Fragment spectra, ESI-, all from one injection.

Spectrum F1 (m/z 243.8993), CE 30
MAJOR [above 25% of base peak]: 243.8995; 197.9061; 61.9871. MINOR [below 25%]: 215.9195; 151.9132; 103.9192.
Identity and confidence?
Likely inorganic or metal-containing ion. This scan alone may not settle the call. Confidence 0.77. Eluted at 13.2 min.

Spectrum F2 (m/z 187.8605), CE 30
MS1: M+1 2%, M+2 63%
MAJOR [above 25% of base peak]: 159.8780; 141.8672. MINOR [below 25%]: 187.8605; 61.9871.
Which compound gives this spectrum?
Likely inorganic or metal-containing ion. Confidence 0.80. Eluted at 13.1 min.

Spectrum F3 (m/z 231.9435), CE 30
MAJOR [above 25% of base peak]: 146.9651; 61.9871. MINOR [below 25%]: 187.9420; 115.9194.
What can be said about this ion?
Likely inorganic or metal-containing ion. Confidence 0.80. Eluted at 13.2 min.

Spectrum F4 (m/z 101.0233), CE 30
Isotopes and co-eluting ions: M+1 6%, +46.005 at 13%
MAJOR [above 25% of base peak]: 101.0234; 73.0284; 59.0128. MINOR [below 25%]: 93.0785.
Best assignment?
Best ion formula, uncertain: C4H5O3-. Confidence 0.90. Eluted at 13.2 min.
Assigned peaks: 101.0234 = C4H5O3- precursor; 73.0284 = C3H5O2- (CO lost); 59.0128 = C2H3O2- (C2H2O lost)

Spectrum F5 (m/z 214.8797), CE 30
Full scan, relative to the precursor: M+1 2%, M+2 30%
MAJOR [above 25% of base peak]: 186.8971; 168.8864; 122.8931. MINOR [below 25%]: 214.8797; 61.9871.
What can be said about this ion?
Likely inorganic or metal-containing ion. Confidence 0.80. Eluted at 13.1 min.

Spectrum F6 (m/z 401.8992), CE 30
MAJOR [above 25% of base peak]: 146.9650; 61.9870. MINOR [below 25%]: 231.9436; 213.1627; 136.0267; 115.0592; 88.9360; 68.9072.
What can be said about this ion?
Likely salt cluster ion: N5O15Na4-. Confidence 0.97. Eluted at 13.1 min.

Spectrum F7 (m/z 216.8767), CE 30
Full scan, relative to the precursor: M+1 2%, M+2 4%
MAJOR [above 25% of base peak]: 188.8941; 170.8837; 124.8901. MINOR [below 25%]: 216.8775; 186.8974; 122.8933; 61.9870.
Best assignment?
Likely inorganic or metal-containing ion. Confidence 0.80. Eluted at 13.1 min.

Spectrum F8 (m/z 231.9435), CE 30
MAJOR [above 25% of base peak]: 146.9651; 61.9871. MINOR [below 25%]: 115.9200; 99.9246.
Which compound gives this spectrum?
Likely inorganic or metal-containing ion. Confidence 0.80. Eluted at 13.1 min.

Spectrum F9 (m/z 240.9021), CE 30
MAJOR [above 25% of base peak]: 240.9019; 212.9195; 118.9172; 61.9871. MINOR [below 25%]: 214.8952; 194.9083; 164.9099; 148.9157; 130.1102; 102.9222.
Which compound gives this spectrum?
Likely inorganic or metal-containing ion. Confidence 0.80. Eluted at 13.2 min.

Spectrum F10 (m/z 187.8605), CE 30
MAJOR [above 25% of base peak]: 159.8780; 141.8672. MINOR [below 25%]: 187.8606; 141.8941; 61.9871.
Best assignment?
Likely inorganic or metal-containing ion. Confidence 0.80. Eluted at 13.2 min.

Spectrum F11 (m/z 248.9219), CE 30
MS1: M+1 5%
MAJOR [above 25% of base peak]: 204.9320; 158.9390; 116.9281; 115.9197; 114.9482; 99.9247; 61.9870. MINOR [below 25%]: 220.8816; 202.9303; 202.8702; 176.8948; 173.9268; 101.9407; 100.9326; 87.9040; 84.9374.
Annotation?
Likely inorganic or metal-containing ion. Confidence 0.80. Eluted at 13.2 min.

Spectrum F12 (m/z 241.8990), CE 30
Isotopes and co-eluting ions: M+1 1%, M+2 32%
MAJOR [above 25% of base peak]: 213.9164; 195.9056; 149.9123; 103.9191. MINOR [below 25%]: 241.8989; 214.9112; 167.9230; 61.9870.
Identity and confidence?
Likely inorganic or metal-containing ion. Confidence 0.80. Eluted at 13.1 min.

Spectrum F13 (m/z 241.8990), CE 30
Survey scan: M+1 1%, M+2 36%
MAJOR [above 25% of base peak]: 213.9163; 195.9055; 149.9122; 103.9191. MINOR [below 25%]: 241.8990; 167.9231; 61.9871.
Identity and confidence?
Likely inorganic or metal-containing ion. Confidence 0.80. Eluted at 13.2 min.

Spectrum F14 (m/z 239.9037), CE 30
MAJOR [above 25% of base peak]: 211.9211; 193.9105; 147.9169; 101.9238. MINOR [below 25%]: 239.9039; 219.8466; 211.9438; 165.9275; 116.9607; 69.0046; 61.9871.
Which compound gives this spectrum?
Likely inorganic or metal-containing ion. Confidence 0.80. Eluted at 13.2 min.

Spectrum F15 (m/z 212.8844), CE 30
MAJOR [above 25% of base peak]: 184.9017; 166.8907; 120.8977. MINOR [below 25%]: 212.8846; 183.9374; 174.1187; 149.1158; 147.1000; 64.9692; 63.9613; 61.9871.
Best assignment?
Likely inorganic or metal-containing ion. Confidence 0.80. Eluted at 13.1 min.

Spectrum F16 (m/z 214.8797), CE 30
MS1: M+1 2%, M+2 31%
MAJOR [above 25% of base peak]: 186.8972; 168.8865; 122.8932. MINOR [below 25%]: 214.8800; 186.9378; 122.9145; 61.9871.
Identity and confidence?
Likely inorganic or metal-containing ion. Confidence 0.80. Eluted at 13.2 min.

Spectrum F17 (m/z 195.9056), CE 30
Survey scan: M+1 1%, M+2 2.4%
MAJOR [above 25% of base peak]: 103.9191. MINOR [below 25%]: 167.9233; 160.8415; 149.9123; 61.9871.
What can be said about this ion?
Likely inorganic or metal-containing ion. Confidence 0.80. Eluted at 13.2 min.

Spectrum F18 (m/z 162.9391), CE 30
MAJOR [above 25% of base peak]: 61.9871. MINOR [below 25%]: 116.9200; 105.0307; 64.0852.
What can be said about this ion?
Likely inorganic or metal-containing ion. Confidence 0.65. Eluted at 13.2 min.

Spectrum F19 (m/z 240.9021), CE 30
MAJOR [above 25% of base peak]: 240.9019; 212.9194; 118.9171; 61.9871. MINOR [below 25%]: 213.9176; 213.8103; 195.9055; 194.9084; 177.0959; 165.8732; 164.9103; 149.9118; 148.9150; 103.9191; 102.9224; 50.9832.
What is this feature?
Likely inorganic or metal-containing ion. Confidence 0.80. Eluted at 13.1 min.

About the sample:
Sample origin: Arabidopsis thaliana
Mass spectrometer: Thermo Q Exactive HF hybrid Orbitrap
Preparation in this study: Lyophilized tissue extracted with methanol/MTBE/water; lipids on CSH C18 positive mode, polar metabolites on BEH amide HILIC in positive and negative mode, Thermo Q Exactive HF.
Method: HILIC amide, negative mode
Material: plant tissue
Data set: Arabidopsis Nit1 knockout metabolomics
